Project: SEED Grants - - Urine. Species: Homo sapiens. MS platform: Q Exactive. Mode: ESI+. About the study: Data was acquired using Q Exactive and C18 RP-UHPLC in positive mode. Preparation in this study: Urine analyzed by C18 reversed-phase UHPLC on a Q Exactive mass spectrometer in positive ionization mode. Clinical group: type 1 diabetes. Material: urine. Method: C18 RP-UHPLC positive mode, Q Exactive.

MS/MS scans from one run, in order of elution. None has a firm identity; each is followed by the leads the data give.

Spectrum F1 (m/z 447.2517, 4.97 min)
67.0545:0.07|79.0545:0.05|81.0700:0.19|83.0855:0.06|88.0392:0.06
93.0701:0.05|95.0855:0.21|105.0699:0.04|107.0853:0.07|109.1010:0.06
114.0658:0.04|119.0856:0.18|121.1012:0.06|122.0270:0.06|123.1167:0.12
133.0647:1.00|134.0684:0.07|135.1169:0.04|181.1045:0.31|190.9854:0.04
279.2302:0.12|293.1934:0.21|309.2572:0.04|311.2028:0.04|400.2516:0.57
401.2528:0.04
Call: Best ion formula, uncertain: C21H39N2O6S+. This scan alone may not settle the call. Confidence 0.72.
Fragment ions: 311.2028 = C18H31O2S+ | 293.1934 = C18H29OS+ | 279.2302 = C18H31O2+ | 181.1045 = C11H17S+ | 135.1169 = C10H15+ | 133.0647 = C9H9O+ | 123.1167 = C9H15+ | 122.0270 = C3H8NO2S+ | 121.1012 = C9H13+ | 119.0856 = C9H11+ | 109.1010 = C8H13+ | 107.0853 = C8H11+ | 105.0699 = C8H9+ | 95.0855 = C7H11+ | 93.0701 = C7H9+ | 88.0392 = C3H6NO2+ | 83.0855 = C6H11+ | 81.0700 = C6H9+ | 79.0545 = C6H7+ | 67.0545 = C5H7+
Possible structures for C21H38N2O6S [M+H]+ (probability): 10-cys-9-nitro-octadecenoic acid, CCCCCCC=CC(SCC(N)C(=O)O)C(CCCCCCCC(=O)O)[N+](=O)[O-], p=0.09 | 12-cys-9-nitro-octadecenoic acid, CCCCCCC(CC=C(CCCCCCCC(=O)O)[N+](=O)[O-])SCC(N)C(=O)O, p=0.06 | 9-Cys-12-nitro-octadecenoic acid, CCCCCCC(=CCC(CCCCCCCC(=O)O)SCC(N)C(=O)O)[N+](=O)[O-], p=0.04 | 11-cys-12-nitro-octadecenoic acid, CCCCCCC(C(C=CCCCCCCCC(=O)O)SCC(N)C(=O)O)[N+](=O)[O-], p=0.03 | not listed, p=0.78

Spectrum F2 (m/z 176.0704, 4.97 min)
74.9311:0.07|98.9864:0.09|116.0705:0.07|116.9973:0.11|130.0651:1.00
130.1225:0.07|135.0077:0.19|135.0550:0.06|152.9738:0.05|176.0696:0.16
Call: Tentatively Indole-3-acetic acid, O=C(O)Cc1c[nH]c2ccccc12 (C10H9NO2, [M+H]+). Confidence 0.55.
Fragment ions: 176.0696 = C10H10NO2+ precursor | 130.0651 = C9H8N+ loss of CH2O2
Possible structures for C10H9NO2 [M+H]+ (probability): Indole-3-acetic acid, O=C(O)Cc1c[nH]c2ccccc12, p=0.55 | not listed, p=0.45

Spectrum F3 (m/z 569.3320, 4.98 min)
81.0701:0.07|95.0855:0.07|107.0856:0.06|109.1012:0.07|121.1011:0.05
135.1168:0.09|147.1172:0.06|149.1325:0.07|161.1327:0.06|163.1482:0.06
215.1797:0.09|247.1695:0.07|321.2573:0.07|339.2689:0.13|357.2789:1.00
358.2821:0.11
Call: Likely CC(CCC(=O)O)C1CCC2C3C(O)CC4CC(OC5OC(C(=O)O)C(O)C(O)C5O)CCC4(C)C3CCC12C or a close isomer (C30H48O10, [M+H]+). Class: Steroids and steroid derivatives. Confidence 0.86.
Fragment ions: 357.2789 = C24H37O2+ | 339.2689 = C24H35O+ | 247.1695 = C16H23O2+ | 215.1797 = C16H23+ | 163.1482 = C12H19+ | 161.1327 = C12H17+ | 149.1325 = C11H17+ | 147.1172 = C11H15+ | 135.1168 = C10H15+ | 121.1011 = C9H13+ | 109.1012 = C8H13+ | 107.0856 = C8H11+ | 95.0855 = C7H11+ | 81.0701 = C6H9+

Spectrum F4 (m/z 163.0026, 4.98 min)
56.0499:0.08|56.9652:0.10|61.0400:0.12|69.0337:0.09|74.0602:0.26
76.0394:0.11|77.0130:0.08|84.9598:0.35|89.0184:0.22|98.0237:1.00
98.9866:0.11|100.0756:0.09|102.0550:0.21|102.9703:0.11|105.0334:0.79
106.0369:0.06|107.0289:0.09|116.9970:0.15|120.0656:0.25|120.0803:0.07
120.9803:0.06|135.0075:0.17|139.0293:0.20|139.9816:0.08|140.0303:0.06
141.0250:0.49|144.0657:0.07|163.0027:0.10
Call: Neutral losses: CO to 135.0075, CH2O2 to 116.9970, CH2O2 + H2O to 98.9866. Low-mass fragments fit 98.0237 C4H4NO2+.

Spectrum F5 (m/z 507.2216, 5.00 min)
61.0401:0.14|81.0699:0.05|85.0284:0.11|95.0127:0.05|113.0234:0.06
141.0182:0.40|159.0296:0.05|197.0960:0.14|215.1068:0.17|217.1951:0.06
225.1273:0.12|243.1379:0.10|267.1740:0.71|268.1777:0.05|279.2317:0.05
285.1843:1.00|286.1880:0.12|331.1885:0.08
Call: Likely formula C26H34O10 ([M+H]+, ion C26H35O10+). Confidence 0.86.
Fragment ions: 331.1885 = C20H27O4+ | 285.1843 = C19H25O2+ | 279.2317 = C18H31O2+ | 267.1740 = C19H23O+ | 243.1379 = C16H19O2+ | 225.1273 = C16H17O+ | 217.1951 = C16H25+ | 215.1068 = C14H15O2+ | 197.0960 = C14H13O+ | 159.0296 = C6H7O5+ | 141.0182 = C6H5O4+ | 113.0234 = C5H5O3+ | 95.0127 = C5H3O2+ | 85.0284 = C4H5O2+ | 81.0699 = C6H9+

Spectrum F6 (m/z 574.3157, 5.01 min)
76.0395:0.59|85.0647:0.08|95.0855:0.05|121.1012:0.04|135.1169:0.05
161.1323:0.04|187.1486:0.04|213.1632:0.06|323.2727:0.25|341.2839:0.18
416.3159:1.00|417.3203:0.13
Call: Tentative formulas, best first: C27H48N3O8S+ 0.11. Low-mass fragments fit 95.0855 C7H11+, 85.0647 C5H9O+, 76.0395 C2H6NO2+.

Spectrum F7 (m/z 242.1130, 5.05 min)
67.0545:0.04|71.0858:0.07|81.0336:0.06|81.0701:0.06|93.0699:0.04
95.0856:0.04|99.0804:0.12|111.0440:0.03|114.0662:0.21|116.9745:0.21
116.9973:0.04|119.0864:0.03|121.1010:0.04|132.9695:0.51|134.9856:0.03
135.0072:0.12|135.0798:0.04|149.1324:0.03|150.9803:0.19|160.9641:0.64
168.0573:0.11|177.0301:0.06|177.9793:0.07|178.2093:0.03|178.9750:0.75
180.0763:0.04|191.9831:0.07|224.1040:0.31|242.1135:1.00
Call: Reads as inorganic or metal-containing ion. This scan alone may not settle the call. Confidence 0.78.

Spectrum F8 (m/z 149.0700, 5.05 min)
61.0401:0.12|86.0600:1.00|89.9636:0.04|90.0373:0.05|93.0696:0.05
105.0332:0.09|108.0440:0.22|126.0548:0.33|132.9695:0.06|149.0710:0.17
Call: Best ion formula, uncertain: C8H9N2O+.
